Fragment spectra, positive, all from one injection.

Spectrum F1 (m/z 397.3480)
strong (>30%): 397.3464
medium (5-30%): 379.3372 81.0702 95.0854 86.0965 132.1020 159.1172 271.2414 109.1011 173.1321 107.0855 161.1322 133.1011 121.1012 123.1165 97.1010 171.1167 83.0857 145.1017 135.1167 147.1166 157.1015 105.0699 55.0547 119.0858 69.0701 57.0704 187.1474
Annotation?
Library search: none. No formula scored well. Neutral losses: H2O to 379.3372. Small ions: 173.1321 C13H17+, 171.1167 C13H15+, 161.1322 C12H17+, 159.1172 C12H15+, 157.1015 C12H13+, 147.1166 C11H15+, 135.1167 C10H15+, 132.1020 C6H14NO2+, 123.1165 C9H15+, 119.0858 C9H11+, 109.1011 C8H13+, 107.0855 C8H11+, 105.0699 C8H9+, 97.1010 C7H13+, 95.0854 C7H11+, 86.0965 C5H12N+, 83.0857 C6H11+, 81.0702 C6H9+, 69.0701 C5H9+. Eluted at 8.4 min.

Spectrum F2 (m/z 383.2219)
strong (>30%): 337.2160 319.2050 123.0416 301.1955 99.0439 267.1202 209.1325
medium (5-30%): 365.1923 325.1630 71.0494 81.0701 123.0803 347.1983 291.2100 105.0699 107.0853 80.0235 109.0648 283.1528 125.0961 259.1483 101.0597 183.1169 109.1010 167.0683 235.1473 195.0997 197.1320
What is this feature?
Tentative composition C24H31O4+. Eluted at 3.6 min.
Peak assignments: m/z 71.0494 C4H7O+; m/z 81.0701 C6H9+; m/z 99.0439 C5H7O2+; m/z 101.0597 C5H9O2+; m/z 105.0699 C8H9+; m/z 107.0853 C8H11+; m/z 109.0648 C7H9O+; m/z 109.1010 C8H13+; m/z 123.0803 C8H11O+; m/z 125.0961 C8H13O+; m/z 183.1169 C14H15+; m/z 197.1320 C15H17+ (loss of C9H14O4); m/z 209.1325 C16H17+ (loss of C8H14O4); m/z 235.1473 C18H19+ (loss of C6H12O4); m/z 291.2100 C22H27+ (loss of C2H4O4); m/z 301.1955 C23H25+ (loss of CH6O4); m/z 319.2050 C23H27O+ (loss of CH2O2 + H2O); m/z 337.2160 C23H29O2+ (loss of CH2O2)

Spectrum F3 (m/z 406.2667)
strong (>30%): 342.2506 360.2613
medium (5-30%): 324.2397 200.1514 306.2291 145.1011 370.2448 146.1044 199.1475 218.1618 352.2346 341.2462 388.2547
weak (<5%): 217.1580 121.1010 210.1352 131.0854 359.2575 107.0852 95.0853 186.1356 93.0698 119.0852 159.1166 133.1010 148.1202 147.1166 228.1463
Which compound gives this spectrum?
Tentative composition C24H37O5+. What was isolated is the M+1 isotope of that ion. Eluted at 4.1 min.

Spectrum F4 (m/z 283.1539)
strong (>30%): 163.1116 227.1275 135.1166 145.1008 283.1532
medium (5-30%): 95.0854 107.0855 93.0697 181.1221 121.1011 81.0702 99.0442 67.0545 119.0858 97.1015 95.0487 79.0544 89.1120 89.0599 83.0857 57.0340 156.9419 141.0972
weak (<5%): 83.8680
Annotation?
Ion C15H23O5+, likely [M+H]+ of C15H22O5; structure open. Eluted at 8.8 min.
Peak assignments: m/z 57.0340 C3H5O+; m/z 67.0545 C5H7+; m/z 79.0544 C6H7+; m/z 81.0702 C6H9+; m/z 83.0857 C6H11+; m/z 89.0599 C4H9O2+ (loss of C11H14O3); m/z 93.0697 C7H9+ (loss of C8H14O5); m/z 95.0487 C6H7O+ (loss of C9H16O4); m/z 95.0854 C7H11+ (loss of C8H12O5); m/z 97.1015 C7H13+ (loss of C8H10O5); m/z 99.0442 C5H7O2+ (loss of C10H16O3); m/z 107.0855 C8H11+ (loss of C7H12O5); m/z 119.0858 C9H11+ (loss of C6H12O5); m/z 135.1166 C10H15+ (loss of C5H8O5); m/z 145.1008 C11H13+ (loss of C4H10O5); m/z 163.1116 C11H15O+ (loss of C4H8O4); m/z 181.1221 C11H17O2+ (loss of C4H6O3); m/z 227.1275 C12H19O4+ (loss of C3H4O); m/z 283.1532 C15H23O5+ (precursor)

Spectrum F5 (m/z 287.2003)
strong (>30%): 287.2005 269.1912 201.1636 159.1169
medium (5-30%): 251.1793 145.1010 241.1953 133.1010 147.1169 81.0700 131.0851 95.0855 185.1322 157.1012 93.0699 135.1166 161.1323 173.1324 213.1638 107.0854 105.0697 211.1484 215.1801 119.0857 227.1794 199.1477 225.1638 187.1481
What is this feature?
Composition C19H27O2+; not identified further. Eluted at 2.9 min.
Peak assignments: m/z 81.0700 C6H9+; m/z 93.0699 C7H9+ (loss of C12H18O2); m/z 95.0855 C7H11+ (loss of C12H16O2); m/z 105.0697 C8H9+ (loss of C11H18O2); m/z 107.0854 C8H11+ (loss of C11H16O2); m/z 119.0857 C9H11+ (loss of C10H16O2); m/z 131.0851 C10H11+ (loss of C9H16O2); m/z 135.1166 C10H15+ (loss of C9H12O2); m/z 145.1010 C11H13+ (loss of C8H14O2); m/z 147.1169 C11H15+ (loss of C8H12O2); m/z 157.1012 C12H13+ (loss of C7H14O2); m/z 159.1169 C12H15+ (loss of C7H12O2); m/z 161.1323 C12H17+ (loss of C7H10O2); m/z 173.1324 C13H17+ (loss of C6H10O2); m/z 185.1322 C14H17+ (loss of C5H10O2); m/z 187.1481 C14H19+ (loss of C5H8O2); m/z 199.1477 C15H19+ (loss of C4H8O2); m/z 201.1636 C15H21+ (loss of C4H6O2); m/z 211.1484 C16H19+ (loss of C3H8O2); m/z 213.1638 C16H21+ (loss of C3H6O2); m/z 215.1801 C16H23+ (loss of C3H4O2); m/z 225.1638 C17H21+ (loss of C2H6O2); m/z 227.1794 C17H23+ (loss of C2H4O2); m/z 241.1953 C18H25+ (loss of CH2O2); m/z 251.1793 C19H23+ (loss of 2 H2O); m/z 287.2005 C19H27O2+ (precursor)

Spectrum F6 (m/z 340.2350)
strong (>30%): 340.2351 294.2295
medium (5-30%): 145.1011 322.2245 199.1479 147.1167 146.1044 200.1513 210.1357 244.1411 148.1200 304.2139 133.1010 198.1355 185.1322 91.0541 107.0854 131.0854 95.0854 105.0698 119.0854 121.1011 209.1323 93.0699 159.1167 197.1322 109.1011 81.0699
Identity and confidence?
Composition C23H31O2+; not identified further. What was isolated is the M+1 isotope of that ion. Eluted at 4.1 min.

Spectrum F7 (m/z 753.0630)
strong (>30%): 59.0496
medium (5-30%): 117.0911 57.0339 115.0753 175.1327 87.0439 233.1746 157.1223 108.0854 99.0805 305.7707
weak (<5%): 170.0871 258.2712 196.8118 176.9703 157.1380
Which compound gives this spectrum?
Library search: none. No formula scored well. Small ions: 157.1223 C9H17O2+, 117.0911 C6H13O2+, 115.0753 C6H11O2+, 99.0805 C6H11O+, 87.0439 C4H7O2+, 59.0496 C3H7O+, 57.0339 C3H5O+. Eluted at 9.2 min.

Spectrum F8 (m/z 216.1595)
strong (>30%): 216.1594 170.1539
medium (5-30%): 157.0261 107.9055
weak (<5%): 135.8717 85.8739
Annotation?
Ion C11H22NO3+, likely [M+H]+ of C11H21NO3; structure open. Likely class: Carboxylic acids and derivatives. Eluted at 0.7 min.
Peak assignments: m/z 170.1539 C10H20NO+ (loss of CH2O2); m/z 216.1594 C11H22NO3+ (precursor)

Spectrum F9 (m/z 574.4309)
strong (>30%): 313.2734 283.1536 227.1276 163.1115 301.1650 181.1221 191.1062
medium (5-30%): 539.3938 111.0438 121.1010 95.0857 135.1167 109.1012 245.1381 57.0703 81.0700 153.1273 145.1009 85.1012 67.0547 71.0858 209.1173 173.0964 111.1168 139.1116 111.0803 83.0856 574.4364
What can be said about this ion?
Tentative composition C31H60NO8+. Eluted at 8.4 min.
Peak assignments: m/z 57.0703 C4H9+; m/z 67.0547 C5H7+; m/z 71.0858 C5H11+; m/z 81.0700 C6H9+; m/z 83.0856 C6H11+; m/z 85.1012 C6H13+; m/z 95.0857 C7H11+; m/z 109.1012 C8H13+; m/z 111.0438 C6H7O2+; m/z 111.0803 C7H11O+; m/z 111.1168 C8H15+; m/z 135.1167 C10H15+; m/z 139.1116 C9H15O+; m/z 145.1009 C11H13+; m/z 153.1273 C10H17O+; m/z 163.1115 C11H15O+; m/z 173.0964 C12H13O+; m/z 181.1221 C11H17O2+; m/z 191.1062 C12H15O2+; m/z 209.1173 C12H17O3+; m/z 227.1276 C12H19O4+; m/z 245.1381 C12H21O5+; m/z 283.1536 C15H23O5+; m/z 301.1650 C15H25O6+; m/z 313.2734 C19H37O3+; m/z 539.3938 C31H55O7+ (loss of H2O + NH3); m/z 574.4364 C31H60NO8+ (precursor)

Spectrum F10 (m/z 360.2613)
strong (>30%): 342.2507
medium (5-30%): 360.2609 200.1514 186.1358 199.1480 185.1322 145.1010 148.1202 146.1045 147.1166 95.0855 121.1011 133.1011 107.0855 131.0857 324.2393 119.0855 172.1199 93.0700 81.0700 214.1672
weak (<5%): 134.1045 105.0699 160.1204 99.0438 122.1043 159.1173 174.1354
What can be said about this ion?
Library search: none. No formula scored well. Neutral losses: H2O to 342.2507. Small ions: 147.1166 C11H15+, 145.1010 C11H13+, 131.0857 C10H11+, 119.0855 C9H11+, 107.0855 C8H11+, 95.0855 C7H11+, 93.0700 C7H9+, 81.0700 C6H9+. Eluted at 4.3 min.

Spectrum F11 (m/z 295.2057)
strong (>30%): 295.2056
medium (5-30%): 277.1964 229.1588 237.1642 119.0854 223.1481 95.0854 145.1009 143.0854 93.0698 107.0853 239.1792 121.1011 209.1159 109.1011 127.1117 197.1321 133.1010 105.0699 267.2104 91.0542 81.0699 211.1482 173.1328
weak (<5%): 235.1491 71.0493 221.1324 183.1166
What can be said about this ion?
Tentative composition C21H27O+. Eluted at 3.6 min.
Peak assignments: m/z 71.0493 C4H7O+; m/z 81.0699 C6H9+; m/z 91.0542 C7H7+; m/z 93.0698 C7H9+; m/z 95.0854 C7H11+; m/z 105.0699 C8H9+ (loss of C13H18O); m/z 107.0853 C8H11+ (loss of C13H16O); m/z 109.1011 C8H13+ (loss of C13H14O); m/z 119.0854 C9H11+ (loss of C12H16O); m/z 127.1117 C8H15O+ (loss of C13H12); m/z 143.0854 C11H11+ (loss of C10H16O); m/z 145.1009 C11H13+ (loss of C10H14O); m/z 173.1328 C13H17+ (loss of C8H10O); m/z 183.1166 C14H15+ (loss of C7H12O); m/z 197.1321 C15H17+ (loss of C6H10O); m/z 211.1482 C16H19+ (loss of C5H8O); m/z 221.1324 C17H17+ (loss of C4H10O); m/z 223.1481 C17H19+ (loss of C4H8O); m/z 229.1588 C16H21O+ (loss of C5H6); m/z 237.1642 C18H21+ (loss of C3H6O); m/z 239.1792 C18H23+ (loss of C3H4O); m/z 267.2104 C20H27+ (loss of CO); m/z 295.2056 C21H27O+ (precursor)

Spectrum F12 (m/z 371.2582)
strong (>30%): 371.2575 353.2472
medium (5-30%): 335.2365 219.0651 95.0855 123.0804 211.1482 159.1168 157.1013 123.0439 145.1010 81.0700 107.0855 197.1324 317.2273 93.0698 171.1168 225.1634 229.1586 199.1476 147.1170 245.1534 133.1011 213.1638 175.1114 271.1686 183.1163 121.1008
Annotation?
Ion C24H35O3+, likely [M+H-2H2O]+ of C24H38O5; structure open. Likely class: Steroids and steroid derivatives. Eluted at 3.7 min.
Peak assignments: m/z 81.0700 C6H9+; m/z 93.0698 C7H9+; m/z 95.0855 C7H11+; m/z 107.0855 C8H11+; m/z 123.0439 C7H7O2+; m/z 123.0804 C8H11O+; m/z 145.1010 C11H13+; m/z 147.1170 C11H15+; m/z 157.1013 C12H13+; m/z 159.1168 C12H15+; m/z 171.1168 C13H15+; m/z 175.1114 C12H15O+ (loss of C12H20O2); m/z 183.1163 C14H15+ (loss of C10H20O3); m/z 197.1324 C15H17+ (loss of C9H18O3); m/z 199.1476 C15H19+ (loss of C9H16O3); m/z 211.1482 C16H19+ (loss of C8H16O3); m/z 213.1638 C16H21+ (loss of C8H14O3); m/z 225.1634 C17H21+ (loss of C7H14O3); m/z 229.1586 C16H21O+ (loss of C8H14O2); m/z 245.1534 C16H21O2+ (loss of C8H14O); m/z 271.1686 C18H23O2+ (loss of C6H12O); m/z 335.2365 C24H31O+ (loss of 2 H2O); m/z 353.2472 C24H33O2+ (loss of H2O); m/z 371.2575 C24H35O3+ (precursor)
Possible structures for C24H38O5 [M+H-2H2O]+ (probability): CC(CCC(=O)O)C1CCC2C3C(=CC(O)C12C)C1(C)CCC(O)CC1CC3O 0.12; CC(CCC(=O)O)C1CCC2C3C(=O)C(O)C4CC(O)CCC4(C)C3CCC12C 0.10; CC(CCC(=O)O)C1CCC2C3C(O)C=C4CC(O)CCC4(C)C3C(O)CC12C 0.03; something else 0.75

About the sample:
Source given for the study: environmental samples
Acquired on: Q Exactive
Sample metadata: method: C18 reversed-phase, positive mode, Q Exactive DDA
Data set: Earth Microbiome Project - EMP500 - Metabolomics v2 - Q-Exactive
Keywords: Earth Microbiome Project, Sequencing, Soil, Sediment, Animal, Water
